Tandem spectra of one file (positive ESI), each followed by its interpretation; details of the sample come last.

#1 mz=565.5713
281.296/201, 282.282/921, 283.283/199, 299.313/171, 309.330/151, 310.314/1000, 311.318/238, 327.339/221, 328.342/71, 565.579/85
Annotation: [M+H]+ of C36H72N2O2; probably N-[2-(hexadecanoylamino)ethyl]octadecanamide, CCCCCCCCCCCCCCCCCC(=O)NCCNC(=O)CCCCCCCCCCCCCCC or a near isomer. RT 9.3 min.
Ranked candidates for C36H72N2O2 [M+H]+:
- 0.71 N-[2-(hexadecanoylamino)ethyl]octadecanamide, CCCCCCCCCCCCCCCCCC(=O)NCCNC(=O)CCCCCCCCCCCCCCC
- 0.29 not listed
Peaks:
- m/z 281.296 C18H37N2+
- m/z 282.282 C18H36NO+
- m/z 309.330 C20H41N2+
- m/z 310.314 C20H40NO+
- m/z 327.339 C20H43N2O+

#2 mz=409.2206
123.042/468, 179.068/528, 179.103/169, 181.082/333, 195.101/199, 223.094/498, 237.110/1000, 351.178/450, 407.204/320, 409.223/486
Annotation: Likely formula C20H34O7 ([M+Na]+, ion C20H34NaO7+). A better scan would help confirm this. RT 12.1 min.
Peaks:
- m/z 123.042 C5H8NaO2+
- m/z 179.068 C8H12NaO3+
- m/z 179.103 C9H16NaO2+
- m/z 181.082 C8H14NaO3+
- m/z 223.094 C10H16NaO4+
- m/z 237.110 C11H18NaO4+
- m/z 409.223 C20H34NaO7+ precursor

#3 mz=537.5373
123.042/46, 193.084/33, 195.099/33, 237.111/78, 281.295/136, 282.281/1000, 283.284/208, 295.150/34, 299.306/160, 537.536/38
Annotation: Tentatively N-[2-(hexadecanoylamino)ethyl]hexadecanamide, CCCCCCCCCCCCCCCC(=O)NCCNC(=O)CCCCCCCCCCCCCCC or a related isomer (C34H68N2O2, [M+H]+). RT 11.3 min.
Ranked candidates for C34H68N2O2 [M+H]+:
- 0.65 N-[2-(hexadecanoylamino)ethyl]hexadecanamide, CCCCCCCCCCCCCCCC(=O)NCCNC(=O)CCCCCCCCCCCCCCC
- 0.35 not listed
Peaks:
- m/z 281.295 C18H37N2+
- m/z 282.281 C18H36NO+
- m/z 299.306 C18H39N2O+
- m/z 537.536 C34H69N2O2+ precursor

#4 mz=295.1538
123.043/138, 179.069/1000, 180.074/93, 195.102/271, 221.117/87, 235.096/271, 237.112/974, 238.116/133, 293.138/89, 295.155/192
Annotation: Best ion formula, uncertain: C14H24NaO5+. RT 10.0 min.
Ranked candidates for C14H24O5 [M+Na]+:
- 0.16 1,2-bis[(4S)-2,2-dimethyl-1,3-dioxolan-4-yl]but-3-en-2-ol, C=CC(O)(CC1COC(C)(C)O1)C1COC(C)(C)O1
- 0.84 not listed
Peaks:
- m/z 179.069 C8H12NaO3+
- m/z 235.096 C11H16NaO4+ loss of C3H8O
- m/z 295.155 C14H24NaO5+ precursor

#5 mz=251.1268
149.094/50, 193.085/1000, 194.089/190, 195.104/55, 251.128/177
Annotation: Likely formula C12H20O4 ([M+Na]+, ion C12H20NaO4+). RT 11.0 min.
Peaks:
- m/z 149.094 C8H14NaO+
- m/z 195.104 C11H15O3+ loss of CH5NaO
- m/z 251.128 C12H20NaO4+ precursor

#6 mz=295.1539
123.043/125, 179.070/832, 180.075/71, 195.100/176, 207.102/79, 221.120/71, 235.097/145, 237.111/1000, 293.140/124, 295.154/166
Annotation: Best ion formula, uncertain: C14H24NaO5+. RT 9.5 min.
Ranked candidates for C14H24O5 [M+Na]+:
- 0.16 1,2-bis[(4S)-2,2-dimethyl-1,3-dioxolan-4-yl]but-3-en-2-ol, C=CC(O)(CC1COC(C)(C)O1)C1COC(C)(C)O1
- 0.84 not listed
Peaks:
- m/z 179.070 C8H12NaO3+
- m/z 195.100 C9H16NaO3+
- m/z 221.120 C13H17O3+ loss of CH7NaO2
- m/z 235.097 C11H16NaO4+ loss of C3H8O
- m/z 295.154 C14H24NaO5+ precursor

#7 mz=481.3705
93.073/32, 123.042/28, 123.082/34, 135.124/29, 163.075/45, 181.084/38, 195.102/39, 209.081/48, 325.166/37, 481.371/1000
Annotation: Best ion formula, uncertain: C30H50NaO3+. Another ion of the same compound would help confirm this. RT 7.4 min.
Peaks:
- m/z 123.042 C5H8NaO2+
- m/z 123.082 C8H11O+
- m/z 181.084 C8H14NaO3+
- m/z 481.371 C30H50NaO3+ precursor

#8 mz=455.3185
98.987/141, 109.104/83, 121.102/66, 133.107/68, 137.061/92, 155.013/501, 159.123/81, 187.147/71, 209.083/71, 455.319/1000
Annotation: Best ion formula, uncertain: C29H43O4+. A better scan would help confirm this. RT 6.6 min.
Peaks:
- m/z 109.104 C8H13+
- m/z 121.102 C9H13+
- m/z 137.061 C8H9O2+
- m/z 187.147 C14H19+
- m/z 209.083 C11H13O4+
- m/z 455.319 C29H43O4+ precursor

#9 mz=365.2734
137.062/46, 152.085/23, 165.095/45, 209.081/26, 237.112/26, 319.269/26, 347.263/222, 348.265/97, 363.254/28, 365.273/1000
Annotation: Best ion formula, uncertain: C22H37O4+. A better scan would help confirm this. RT 6.6 min.
Peaks:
- m/z 209.081 C11H13O4+
- m/z 237.112 C13H17O4+
- m/z 347.263 C22H35O3+ loss of H2O
- m/z 365.273 C22H37O4+ precursor

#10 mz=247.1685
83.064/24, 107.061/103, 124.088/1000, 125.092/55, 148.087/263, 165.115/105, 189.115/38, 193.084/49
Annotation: Best ion formula, uncertain: C12H19N6+. RT 10.2 min.
Peaks:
- m/z 107.061 C6H7N2+
- m/z 124.088 C6H10N3+
- m/z 148.087 C8H10N3+ loss of C4H9N3
- m/z 165.115 C8H13N4+ loss of C4H6N2

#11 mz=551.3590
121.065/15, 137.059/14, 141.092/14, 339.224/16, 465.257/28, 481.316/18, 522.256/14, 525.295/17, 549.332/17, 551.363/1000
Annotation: Likely formula C29H52O8 ([M+Na]+, ion C29H52NaO8+). A better scan would help confirm this. RT 7.1 min.
Ranked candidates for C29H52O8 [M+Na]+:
- 0.36 CCCCCCC(C)(C)c1ccc(OCCOCCOCCOCCOCCOCCOCCO)cc1
- 0.03 CCC(C)(C)CC(C)(C)c1ccc(OCCOCCOCCOCCOCCOCCOCCO)cc1 (in silico)
- 0.61 not listed
Peaks:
- m/z 141.092 C8H13O2+
- m/z 551.363 C29H52NaO8+ precursor

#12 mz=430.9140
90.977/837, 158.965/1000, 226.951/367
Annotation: Likely inorganic or metal-containing ion. RT 12.2 min.

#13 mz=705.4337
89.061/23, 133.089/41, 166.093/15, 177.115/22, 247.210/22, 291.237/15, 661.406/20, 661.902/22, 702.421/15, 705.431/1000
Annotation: Best ion formula, uncertain: C32H65O16+. A better scan would help confirm this. RT 6.9 min.

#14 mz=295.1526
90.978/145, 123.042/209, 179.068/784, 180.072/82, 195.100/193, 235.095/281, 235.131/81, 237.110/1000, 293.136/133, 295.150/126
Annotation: Best ion formula, uncertain: C14H24NaO5+. RT 11.6 min.
Ranked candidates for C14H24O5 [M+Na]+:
- 0.16 1,2-bis[(4S)-2,2-dimethyl-1,3-dioxolan-4-yl]but-3-en-2-ol, C=CC(O)(CC1COC(C)(C)O1)C1COC(C)(C)O1
- 0.84 not listed
Peaks:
- m/z 90.978 C3NaO2+
- m/z 123.042 C5H8NaO2+
- m/z 179.068 C8H12NaO3+
- m/z 195.100 C9H16NaO3+
- m/z 235.095 C11H16NaO4+ loss of C3H8O
- m/z 235.131 C12H20NaO3+ loss of C2H4O2
- m/z 237.110 C11H18NaO4+ loss of C3H6O
- m/z 295.150 C14H24NaO5+ precursor

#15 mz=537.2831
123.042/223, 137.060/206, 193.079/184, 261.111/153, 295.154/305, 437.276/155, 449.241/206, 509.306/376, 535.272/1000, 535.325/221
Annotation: Best ion formula, uncertain: C33H37N4O3+. A better scan would help confirm this. RT 8.5 min.
Peaks:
- m/z 137.060 C8H9O2+
- m/z 193.079 C13H9N2+
- m/z 295.154 C17H19N4O+
- m/z 437.276 C29H33N4+

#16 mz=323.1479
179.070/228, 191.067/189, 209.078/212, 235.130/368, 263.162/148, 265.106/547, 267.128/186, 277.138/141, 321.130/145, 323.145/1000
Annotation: Likely formula C15H24O6 ([M+Na]+, ion C15H24NaO6+). A better scan would help confirm this. RT 11.7 min.
Peaks:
- m/z 191.067 C9H12NaO3+
- m/z 209.078 C9H14NaO4+
- m/z 235.130 C12H20NaO3+ loss of C3H4O3
- m/z 323.145 C15H24NaO6+ precursor

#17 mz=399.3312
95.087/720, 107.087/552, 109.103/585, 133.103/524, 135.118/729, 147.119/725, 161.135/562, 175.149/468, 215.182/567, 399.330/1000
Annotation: Likely formula C27H46O4 ([M+H-2H2O]+, ion C27H43O2+). RT 6.9 min.
Ranked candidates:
- 0.21 3beta,7beta-Dihydroxy-5beta-cholestan-26-oic acid, CC(CCCC(C)C1CCC2C3C(O)CC4CC(O)CCC4(C)C3CCC12C)C(=O)O as [M+H-2H2O]+
- 0.20 3-hydroxy-5-cholestenoic acid, CC(CCCC(C)C1CCC2C3CC=C4CC(O)CCC4(C)C3CCC12C)C(=O)O as [M+H-H2O]+
- 0.59 not listed
Peaks:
- m/z 95.087 C7H11+
- m/z 107.087 C8H11+
- m/z 109.103 C8H13+
- m/z 133.103 C10H13+
- m/z 135.118 C10H15+
- m/z 147.119 C11H15+
- m/z 161.135 C12H17+
- m/z 175.149 C13H19+
- m/z 215.182 C16H23+
- m/z 399.330 C27H43O2+ precursor

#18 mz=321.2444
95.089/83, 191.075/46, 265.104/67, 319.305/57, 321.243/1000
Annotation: Best ion formula, uncertain: C20H33O3+. A better scan would help confirm this. RT 7.2 min.

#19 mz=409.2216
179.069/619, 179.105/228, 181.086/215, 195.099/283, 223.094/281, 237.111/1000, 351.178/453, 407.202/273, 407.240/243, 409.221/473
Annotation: Tentatively CN(c1ccc(C=CCC(NC(=O)C2CCCCC2)C(=O)O)cc1)c1ncccn1 (C23H28N4O3, [M+H]+). A better scan would help confirm this. RT 11.1 min.
Ranked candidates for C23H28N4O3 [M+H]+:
- 0.55 CN(c1ccc(C=CCC(NC(=O)C2CCCCC2)C(=O)O)cc1)c1ncccn1
- 0.45 not listed
Peaks:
- m/z 181.086 C10H13O3+
- m/z 409.221 C23H29N4O3+ precursor

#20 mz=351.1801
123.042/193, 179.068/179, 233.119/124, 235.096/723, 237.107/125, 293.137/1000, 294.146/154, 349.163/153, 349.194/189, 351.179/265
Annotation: Likely formula C17H28O6 ([M+Na]+, ion C17H28NaO6+). RT 9.8 min.
Peaks:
- m/z 123.042 C5H8NaO2+
- m/z 179.068 C8H12NaO3+
- m/z 233.119 C14H17O3+
- m/z 235.096 C11H16NaO4+
- m/z 351.179 C17H28NaO6+ precursor

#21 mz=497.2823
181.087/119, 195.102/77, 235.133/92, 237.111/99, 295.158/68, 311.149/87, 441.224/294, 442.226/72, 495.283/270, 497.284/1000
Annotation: Tentatively Cc1c(C)c(S(=O)(=O)NC(N)=NCCCC(N)C(=O)OC(C)(C)C)c(C)c2c1OC(C)(C)CC2 (C24H40N4O5S, [M+H]+). A better scan would help confirm this. RT 8.0 min.
Ranked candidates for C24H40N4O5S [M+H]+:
- 0.52 Cc1c(C)c(S(=O)(=O)NC(N)=NCCCC(N)C(=O)OC(C)(C)C)c(C)c2c1OC(C)(C)CC2
- 0.48 not listed
Peaks:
- m/z 181.087 C10H13O3+
- m/z 195.102 C11H15O3+
- m/z 235.133 C14H19O3+
- m/z 237.111 C13H17O4+
- m/z 441.224 C20H33N4O5S+ loss of C4H8
- m/z 497.284 C24H41N4O5S+ precursor

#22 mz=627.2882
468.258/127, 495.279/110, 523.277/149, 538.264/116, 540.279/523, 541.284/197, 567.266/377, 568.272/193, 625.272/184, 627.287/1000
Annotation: Best ion formula, uncertain: C35H39N4O7+. A better scan would help confirm this. RT 7.9 min.
Ranked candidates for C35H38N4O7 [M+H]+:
- 0.25 CCC1c2cc3[nH]c4c(c3C)C(=O)C(O)(C(=O)OC)c4c3nc(cc4[nH]c(cc(n2)C1C)c(C(C)=O)c4C)C(C)C3CCC(=O)O
- 0.75 not listed
Peaks:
- m/z 468.258 C31H34NO3+
- m/z 538.264 C34H36NO5+ loss of CH3N3O2
- m/z 567.266 C33H35N4O5+ loss of C2H4O2
- m/z 627.287 C35H39N4O7+ precursor

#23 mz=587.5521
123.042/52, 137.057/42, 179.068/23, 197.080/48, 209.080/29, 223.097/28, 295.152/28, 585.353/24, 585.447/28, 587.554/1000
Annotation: Best ion formula, uncertain: C36H72N2NaO2+. Another ion of the same compound would help confirm this. RT 9.3 min.

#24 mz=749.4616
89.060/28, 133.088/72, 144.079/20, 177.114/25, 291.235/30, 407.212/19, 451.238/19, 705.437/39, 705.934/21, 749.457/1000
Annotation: Best ion formula, uncertain: C34H69O17+. A better scan would help confirm this. RT 6.9 min.
Ranked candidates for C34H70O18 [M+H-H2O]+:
- 0.30 HO-PEG17-OH, OCCOCCOCCOCCOCCOCCOCCOCCOCCOCCOCCOCCOCCOCCOCCOCCOCCO
- 0.70 not listed
Peaks:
- m/z 89.060 C4H9O2+
- m/z 133.088 C6H13O3+
- m/z 177.114 C8H17O4+
- m/z 291.235 C19H31O2+
- m/z 407.212 C22H31O7+
- m/z 705.437 C32H65O16+ loss of C2H4O
- m/z 749.457 C34H69O17+ precursor

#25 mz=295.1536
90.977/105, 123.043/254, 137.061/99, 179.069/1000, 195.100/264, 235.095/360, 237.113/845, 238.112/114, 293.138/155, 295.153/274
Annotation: Best ion formula, uncertain: C14H24NaO5+. RT 10.6 min.
Ranked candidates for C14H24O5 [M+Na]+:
- 0.16 1,2-bis[(4S)-2,2-dimethyl-1,3-dioxolan-4-yl]but-3-en-2-ol, C=CC(O)(CC1COC(C)(C)O1)C1COC(C)(C)O1
- 0.84 not listed
Peaks:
- m/z 123.043 C5H8NaO2+
- m/z 137.061 C8H9O2+
- m/z 179.069 C8H12NaO3+
- m/z 195.100 C9H16NaO3+
- m/z 235.095 C11H16NaO4+ loss of C3H8O
- m/z 295.153 C14H24NaO5+ precursor

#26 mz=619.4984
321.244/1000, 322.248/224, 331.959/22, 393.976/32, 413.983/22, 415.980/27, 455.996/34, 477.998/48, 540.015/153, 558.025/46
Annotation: Best ion formula, uncertain: C36H68NaO6+. A better scan would help confirm this. RT 7.2 min.

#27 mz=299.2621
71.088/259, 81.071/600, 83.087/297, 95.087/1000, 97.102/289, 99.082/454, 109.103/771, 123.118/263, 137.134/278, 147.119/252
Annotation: Likely formula C18H34O3 ([M+H]+, ion C18H35O3+). RT 7.2 min.
Peaks:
- m/z 81.071 C6H9+
- m/z 83.087 C6H11+
- m/z 95.087 C7H11+
- m/z 97.102 C7H13+
- m/z 99.082 C6H11O+
- m/z 109.103 C8H13+
- m/z 123.118 C9H15+
- m/z 137.134 C10H17+
- m/z 147.119 C11H15+

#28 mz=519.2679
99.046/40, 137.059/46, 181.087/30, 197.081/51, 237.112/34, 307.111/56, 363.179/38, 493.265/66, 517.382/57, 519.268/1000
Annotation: Best ion formula, uncertain: C24H40N4NaO5S+. Another ion of the same compound would help confirm this. RT 8.0 min.
Peaks:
- m/z 99.046 C5H7O2+
- m/z 181.087 C10H13O3+
- m/z 519.268 C24H40N4NaO5S+ precursor

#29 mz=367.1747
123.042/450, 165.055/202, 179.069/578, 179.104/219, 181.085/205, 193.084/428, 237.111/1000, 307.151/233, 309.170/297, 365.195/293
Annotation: Likely formula C17H28O7 ([M+Na]+, ion C17H28NaO7+). A better scan would help confirm this. RT 10.4 min.
Peaks:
- m/z 123.042 C5H8NaO2+
- m/z 165.055 C9H9O3+
- m/z 179.104 C9H16NaO2+
- m/z 193.084 C9H14NaO3+
- m/z 307.151 C15H24NaO5+ loss of C2H4O2

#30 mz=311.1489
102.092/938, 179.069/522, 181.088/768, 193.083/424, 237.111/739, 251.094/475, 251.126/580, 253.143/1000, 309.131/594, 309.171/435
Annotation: Best ion formula, uncertain: C14H24NaO6+. A better scan would help confirm this. RT 9.1 min.
Peaks:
- m/z 179.069 C8H12NaO3+
- m/z 181.088 C10H13O3+
- m/z 193.083 C9H14NaO3+
- m/z 251.126 C12H20NaO4+ loss of C2H4O2

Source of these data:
Sample origin: Ceratotherium simum simum
Instrument: maXis
Preparation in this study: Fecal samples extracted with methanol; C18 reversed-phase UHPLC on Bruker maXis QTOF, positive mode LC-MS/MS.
Material: feces
Method: C18 UHPLC, Bruker maXis QTOF, positive mode
Extract: methanol
Project: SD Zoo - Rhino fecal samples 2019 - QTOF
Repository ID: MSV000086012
